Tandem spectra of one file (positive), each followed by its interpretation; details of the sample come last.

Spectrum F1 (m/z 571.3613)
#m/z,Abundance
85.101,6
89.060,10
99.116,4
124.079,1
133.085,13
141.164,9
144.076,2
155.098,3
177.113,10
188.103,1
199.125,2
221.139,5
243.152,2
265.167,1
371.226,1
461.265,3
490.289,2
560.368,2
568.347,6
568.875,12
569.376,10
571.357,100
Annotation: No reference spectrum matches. Formula: undetermined. Low-mass fragments fit 141.164 C10H21+, 133.085 C6H13O3+, 89.060 C4H9O2+. Possible markers: 133.085 (polyethylene glycol unit), 89.060 (polyethylene glycol unit). Retention 6.0 min.

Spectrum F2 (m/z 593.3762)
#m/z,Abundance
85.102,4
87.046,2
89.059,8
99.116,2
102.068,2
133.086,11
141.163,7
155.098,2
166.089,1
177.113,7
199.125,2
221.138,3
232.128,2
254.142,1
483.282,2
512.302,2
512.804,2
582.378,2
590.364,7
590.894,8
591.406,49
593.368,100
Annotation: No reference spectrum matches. Formula: undetermined. Low-mass fragments fit 141.163 C10H21+, 133.086 C6H13O3+, 89.059 C4H9O2+. Possible markers: 133.086 (polyethylene glycol unit), 89.059 (polyethylene glycol unit). Retention 6.0 min.

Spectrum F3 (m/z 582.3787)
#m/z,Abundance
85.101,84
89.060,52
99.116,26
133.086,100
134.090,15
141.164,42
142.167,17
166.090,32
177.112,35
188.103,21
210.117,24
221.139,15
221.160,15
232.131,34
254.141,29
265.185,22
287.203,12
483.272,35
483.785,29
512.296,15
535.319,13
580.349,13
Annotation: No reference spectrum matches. Formula: undetermined. Low-mass fragments fit 141.164 C10H21+, 133.086 C6H13O3+, 85.101 C6H13+. Possible markers: 133.086 (polyethylene glycol unit). Retention 6.0 min.

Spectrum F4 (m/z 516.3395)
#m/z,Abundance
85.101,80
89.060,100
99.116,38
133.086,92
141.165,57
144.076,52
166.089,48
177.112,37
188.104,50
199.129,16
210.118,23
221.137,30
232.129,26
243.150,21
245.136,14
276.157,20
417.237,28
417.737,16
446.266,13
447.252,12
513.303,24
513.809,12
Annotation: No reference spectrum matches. Formula: undetermined. Low-mass fragments fit 133.086 C6H13O3+, 89.060 C4H9O2+, 85.101 C6H13+. Possible markers: 133.086 (polyethylene glycol unit), 89.060 (polyethylene glycol unit). Retention 6.0 min.

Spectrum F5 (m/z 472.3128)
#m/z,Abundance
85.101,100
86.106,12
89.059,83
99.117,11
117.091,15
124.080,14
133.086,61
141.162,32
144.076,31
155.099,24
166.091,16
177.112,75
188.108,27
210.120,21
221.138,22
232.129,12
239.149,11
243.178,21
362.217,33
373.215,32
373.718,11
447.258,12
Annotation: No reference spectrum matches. Formula: undetermined. Low-mass fragments fit 133.086 C6H13O3+, 89.059 C4H9O2+, 85.101 C6H13+. Possible markers: 133.086 (polyethylene glycol unit), 89.059 (polyethylene glycol unit). Retention 6.0 min.

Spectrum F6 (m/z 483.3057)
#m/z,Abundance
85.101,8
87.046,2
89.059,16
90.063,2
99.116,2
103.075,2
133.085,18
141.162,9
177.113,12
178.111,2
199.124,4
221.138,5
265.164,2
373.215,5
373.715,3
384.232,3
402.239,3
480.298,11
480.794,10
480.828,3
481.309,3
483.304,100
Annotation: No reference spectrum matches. Formula: undetermined. Low-mass fragments fit 99.116 C7H15+, 89.059 C4H9O2+, 85.101 C6H13+. Possible markers: 89.059 (polyethylene glycol unit). Retention 6.0 min.

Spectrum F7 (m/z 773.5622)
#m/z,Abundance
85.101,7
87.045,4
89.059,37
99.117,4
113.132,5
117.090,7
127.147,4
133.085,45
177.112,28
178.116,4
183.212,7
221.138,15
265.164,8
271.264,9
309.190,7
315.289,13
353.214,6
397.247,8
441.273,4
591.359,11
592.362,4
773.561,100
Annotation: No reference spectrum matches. Formula: undetermined. Low-mass fragments fit 133.085 C6H13O3+, 89.059 C4H9O2+, 85.101 C6H13+. Possible markers: 133.085 (polyethylene glycol unit), 89.059 (polyethylene glycol unit). Retention 6.5 min.

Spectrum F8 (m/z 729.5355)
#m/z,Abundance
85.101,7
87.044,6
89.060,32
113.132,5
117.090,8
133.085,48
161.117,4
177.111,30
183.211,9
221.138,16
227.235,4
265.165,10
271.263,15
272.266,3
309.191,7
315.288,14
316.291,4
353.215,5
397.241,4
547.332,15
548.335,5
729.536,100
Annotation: [M+H]+ of C37H76O13; a weak lead is CCCCCCCCCCCCCOCCOCCOCCOCCOCCOCCOCCOCCOCCOCCOCCOCCO or something close to it. Retention 6.5 min.
Ranked candidates for C37H76O13 [M+H]+: CCCCCCCCCCCCCOCCOCCOCCOCCOCCOCCOCCOCCOCCOCCOCCOCCO: 36%; CC(C)CCCCCCCCCCOCCOCCOCCOCCOCCOCCOCCOCCOCCOCCOCCOCCO: 6%; CCCCCCC(CCCCC)COCCOCCOCCOCCOCCOCCOCCOCCOCCOCCOCCOCCO: 5%; CCCCCCCC(CCCCC)OCCOCCOCCOCCOCCOCCOCCOCCOCCOCCOCCOCCO: 4%; none of these: 49%

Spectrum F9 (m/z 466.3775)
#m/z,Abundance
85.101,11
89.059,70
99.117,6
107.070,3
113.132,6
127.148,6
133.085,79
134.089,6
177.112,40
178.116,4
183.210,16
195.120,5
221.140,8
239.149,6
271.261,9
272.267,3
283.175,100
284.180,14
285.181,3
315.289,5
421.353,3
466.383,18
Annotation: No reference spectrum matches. Formula: undetermined. Low-mass fragments fit 133.085 C6H13O3+, 89.059 C4H9O2+, 85.101 C6H13+. Possible markers: 133.085 (polyethylene glycol unit), 89.059 (polyethylene glycol unit). Retention 6.7 min.

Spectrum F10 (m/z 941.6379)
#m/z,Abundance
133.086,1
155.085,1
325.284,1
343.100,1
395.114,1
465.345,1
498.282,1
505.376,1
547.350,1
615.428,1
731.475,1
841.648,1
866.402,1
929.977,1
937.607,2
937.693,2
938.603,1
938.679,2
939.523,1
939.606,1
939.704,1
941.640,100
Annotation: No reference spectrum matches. Formula: undetermined. Low-mass fragments fit 155.085 C12H11+, 133.086 C6H13O3+. Possible markers: 133.086 (polyethylene glycol unit). Retention 6.9 min.

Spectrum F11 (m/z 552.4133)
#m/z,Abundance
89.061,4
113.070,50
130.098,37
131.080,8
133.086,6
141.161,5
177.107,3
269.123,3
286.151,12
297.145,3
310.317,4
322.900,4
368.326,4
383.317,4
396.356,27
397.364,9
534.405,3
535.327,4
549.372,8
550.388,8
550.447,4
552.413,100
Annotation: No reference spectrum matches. Formula: undetermined. Low-mass fragments fit 133.086 C6H13O3+. Retention 7.0 min.

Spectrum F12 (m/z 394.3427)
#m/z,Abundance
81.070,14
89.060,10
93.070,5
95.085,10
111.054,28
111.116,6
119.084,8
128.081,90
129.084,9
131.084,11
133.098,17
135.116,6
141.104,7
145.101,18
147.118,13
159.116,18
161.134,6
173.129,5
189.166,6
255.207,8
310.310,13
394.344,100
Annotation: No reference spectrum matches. Formula: undetermined. Low-mass fragments fit 159.116 C12H15+, 145.101 C11H13+, 128.081 C5H10N3O+. Retention 7.0 min.

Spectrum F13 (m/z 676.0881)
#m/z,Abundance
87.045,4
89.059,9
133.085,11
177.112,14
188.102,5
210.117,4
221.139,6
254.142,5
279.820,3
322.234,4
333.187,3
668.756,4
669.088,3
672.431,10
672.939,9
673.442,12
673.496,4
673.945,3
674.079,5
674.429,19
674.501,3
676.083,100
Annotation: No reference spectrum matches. Formula: undetermined. Low-mass fragments fit 133.085 C6H13O3+, 89.059 C4H9O2+. Possible markers: 133.085 (polyethylene glycol unit), 89.059 (polyethylene glycol unit). Retention 7.2 min.

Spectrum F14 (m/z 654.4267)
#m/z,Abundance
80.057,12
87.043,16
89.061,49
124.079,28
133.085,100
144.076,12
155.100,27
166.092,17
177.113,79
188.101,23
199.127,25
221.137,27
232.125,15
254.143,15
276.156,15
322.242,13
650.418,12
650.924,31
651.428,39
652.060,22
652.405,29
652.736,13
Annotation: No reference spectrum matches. Formula: undetermined. Low-mass fragments fit 144.076 C5H10N3O2+. Retention 7.2 min.

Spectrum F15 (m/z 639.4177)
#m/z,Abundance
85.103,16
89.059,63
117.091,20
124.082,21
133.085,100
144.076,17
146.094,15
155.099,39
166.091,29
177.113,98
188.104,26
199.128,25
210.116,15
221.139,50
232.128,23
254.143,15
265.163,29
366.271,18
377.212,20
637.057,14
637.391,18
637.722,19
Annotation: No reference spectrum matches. Formula: undetermined. Low-mass fragments fit 133.085 C6H13O3+, 117.091 C6H13O2+, 89.059 C4H9O2+. Possible markers: 133.085 (polyethylene glycol unit), 89.059 (polyethylene glycol unit). Retention 7.2 min.

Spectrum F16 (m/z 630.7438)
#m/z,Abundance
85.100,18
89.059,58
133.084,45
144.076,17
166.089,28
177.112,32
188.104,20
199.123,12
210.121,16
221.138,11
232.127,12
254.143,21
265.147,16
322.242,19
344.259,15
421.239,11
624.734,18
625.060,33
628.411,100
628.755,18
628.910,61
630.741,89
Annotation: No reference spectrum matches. Formula: undetermined. Low-mass fragments fit 144.076 C5H10N3O2+, 89.059 C4H9O2+, 85.100 C6H13+. Possible markers: 89.059 (polyethylene glycol unit). Retention 7.2 min.

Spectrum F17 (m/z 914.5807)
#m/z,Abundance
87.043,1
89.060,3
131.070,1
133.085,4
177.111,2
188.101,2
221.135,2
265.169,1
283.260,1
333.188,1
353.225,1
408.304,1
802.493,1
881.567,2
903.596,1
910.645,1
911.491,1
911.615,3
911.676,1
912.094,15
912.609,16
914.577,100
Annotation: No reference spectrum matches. Formula: undetermined. Low-mass fragments fit 89.060 C4H9O2+, 87.043 C4H7O2+. Possible markers: 89.060 (polyethylene glycol unit). Retention 7.2 min.

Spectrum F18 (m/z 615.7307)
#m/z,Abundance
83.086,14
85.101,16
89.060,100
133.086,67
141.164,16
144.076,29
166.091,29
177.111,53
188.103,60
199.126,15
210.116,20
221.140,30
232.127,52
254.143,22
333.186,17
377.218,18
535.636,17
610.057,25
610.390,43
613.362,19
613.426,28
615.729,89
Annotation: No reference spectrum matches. Formula: undetermined. Low-mass fragments fit 144.076 C5H10N3O2+, 133.086 C6H13O3+, 89.060 C4H9O2+. Possible markers: 133.086 (polyethylene glycol unit), 89.060 (polyethylene glycol unit). Retention 7.2 min.

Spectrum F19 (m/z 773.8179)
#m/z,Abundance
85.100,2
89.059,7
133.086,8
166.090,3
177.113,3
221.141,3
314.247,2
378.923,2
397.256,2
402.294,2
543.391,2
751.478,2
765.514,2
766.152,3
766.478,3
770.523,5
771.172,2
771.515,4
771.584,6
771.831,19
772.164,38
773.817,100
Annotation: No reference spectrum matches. Formula: undetermined. Low-mass fragments fit 89.059 C4H9O2+, 85.100 C6H13+. Possible markers: 89.059 (polyethylene glycol unit). Retention 7.6 min.

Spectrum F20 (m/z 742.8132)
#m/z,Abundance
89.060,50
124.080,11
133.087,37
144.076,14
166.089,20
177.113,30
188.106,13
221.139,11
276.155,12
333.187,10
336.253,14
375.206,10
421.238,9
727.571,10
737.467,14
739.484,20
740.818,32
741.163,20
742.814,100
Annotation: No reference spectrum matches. Formula: undetermined. Low-mass fragments fit 144.076 C5H10N3O2+, 89.060 C4H9O2+. Possible markers: 89.060 (polyethylene glycol unit). Retention 7.6 min.

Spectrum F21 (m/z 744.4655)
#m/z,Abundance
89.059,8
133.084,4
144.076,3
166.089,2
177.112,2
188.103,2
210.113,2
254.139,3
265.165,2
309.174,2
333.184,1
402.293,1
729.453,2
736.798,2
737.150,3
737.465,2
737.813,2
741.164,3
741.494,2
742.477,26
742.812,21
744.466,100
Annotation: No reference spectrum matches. Formula: undetermined. Low-mass fragments fit 144.076 C5H10N3O2+, 89.059 C4H9O2+. Possible markers: 89.059 (polyethylene glycol unit). Retention 7.6 min.

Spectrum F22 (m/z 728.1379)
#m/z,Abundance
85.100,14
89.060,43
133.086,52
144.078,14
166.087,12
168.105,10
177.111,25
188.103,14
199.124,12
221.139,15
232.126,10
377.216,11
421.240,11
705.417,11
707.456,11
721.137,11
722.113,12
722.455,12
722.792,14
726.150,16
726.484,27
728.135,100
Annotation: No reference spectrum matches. Formula: undetermined. Low-mass fragments fit 133.086 C6H13O3+, 89.060 C4H9O2+. Possible markers: 133.086 (polyethylene glycol unit), 89.060 (polyethylene glycol unit). Retention 7.7 min.
